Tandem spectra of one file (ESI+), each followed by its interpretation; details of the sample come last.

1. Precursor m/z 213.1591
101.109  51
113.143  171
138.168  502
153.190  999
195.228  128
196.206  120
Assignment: Ion formula C11H21N2O2+; adduct and structure open. This scan alone may not settle the call. Much of the strong signal is not assigned to this ion. Elutes at 4441 s.

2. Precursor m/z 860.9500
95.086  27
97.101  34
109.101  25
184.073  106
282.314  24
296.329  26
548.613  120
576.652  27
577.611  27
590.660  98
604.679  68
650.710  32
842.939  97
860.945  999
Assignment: Precursor loses H2O to 842.939. Low-mass fragments fit 109.101 C8H13+, 97.101 C7H13+, 95.086 C7H11+. Elutes at 4442 s.

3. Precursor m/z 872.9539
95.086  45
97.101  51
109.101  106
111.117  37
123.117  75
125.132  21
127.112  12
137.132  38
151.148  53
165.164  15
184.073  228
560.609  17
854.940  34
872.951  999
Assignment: Low-mass fragments fit 165.164 C12H21+, 151.148 C11H19+, 137.132 C10H17+, 125.132 C9H17+, 123.117 C9H15+, 111.117 C8H15+, 109.101 C8H13+, 97.101 C7H13+, 95.086 C7H11+. Elutes at 4443 s.

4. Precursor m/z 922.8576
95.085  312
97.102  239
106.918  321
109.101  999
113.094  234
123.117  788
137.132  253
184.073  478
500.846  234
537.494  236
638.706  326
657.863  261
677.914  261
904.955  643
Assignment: Low-mass fragments fit 137.132 C10H17+, 123.117 C9H15+, 109.101 C8H13+, 97.102 C7H13+, 95.085 C7H11+. Elutes at 4447 s.

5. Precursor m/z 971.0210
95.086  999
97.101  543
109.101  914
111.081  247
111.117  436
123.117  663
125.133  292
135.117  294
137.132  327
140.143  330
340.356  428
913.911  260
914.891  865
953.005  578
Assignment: Low-mass fragments fit 140.143 C9H18N+, 135.117 C10H15+, 125.133 C9H17+, 123.117 C9H15+, 111.117 C8H15+, 111.081 C7H11O+, 109.101 C8H13+, 97.101 C7H13+, 95.086 C7H11+. Elutes at 4448 s.

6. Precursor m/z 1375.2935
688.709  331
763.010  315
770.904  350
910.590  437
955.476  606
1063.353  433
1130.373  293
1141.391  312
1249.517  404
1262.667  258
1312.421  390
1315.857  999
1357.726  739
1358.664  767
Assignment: Tentative composition C94H168NO4+. Another ion of the same compound would help confirm this. Much of the strong signal is not assigned to this ion. Elutes at 4451 s.

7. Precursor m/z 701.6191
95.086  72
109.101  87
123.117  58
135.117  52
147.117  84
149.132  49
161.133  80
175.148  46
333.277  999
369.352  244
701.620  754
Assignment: Tentatively the lipid CE 20:1 (C47H82O2, [M+Na]+). Elutes at 4452 s.
Fragment ions: 701.620 = C47H82NaO2+ precursor | 369.352 = C27H45+ | 175.148 = C13H19+ | 161.133 = C12H17+ | 149.132 = C11H17+ | 147.117 = C11H15+ | 135.117 = C10H15+ | 123.117 = C9H15+ | 109.101 = C8H13+ | 95.086 = C7H11+

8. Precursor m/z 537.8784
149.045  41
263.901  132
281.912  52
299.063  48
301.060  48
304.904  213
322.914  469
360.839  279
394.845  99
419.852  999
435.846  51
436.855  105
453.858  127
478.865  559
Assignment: Reads as inorganic or metal-containing ion. Elutes at 4455 s.

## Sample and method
Source: Homo sapiens
Acquired on: LTQ Orbitrap Velos
Study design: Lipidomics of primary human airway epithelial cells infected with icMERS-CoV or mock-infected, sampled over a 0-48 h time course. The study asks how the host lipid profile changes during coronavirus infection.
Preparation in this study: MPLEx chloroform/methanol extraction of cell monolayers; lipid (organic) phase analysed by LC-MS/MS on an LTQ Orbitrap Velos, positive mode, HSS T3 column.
Sample: method: lipidomics LC-MS/MS positive mode, HSS T3 column, LTQ Orbitrap Velos; time: 48 h; treatment: mock infection; material: primary human airway epithelial cells
Title: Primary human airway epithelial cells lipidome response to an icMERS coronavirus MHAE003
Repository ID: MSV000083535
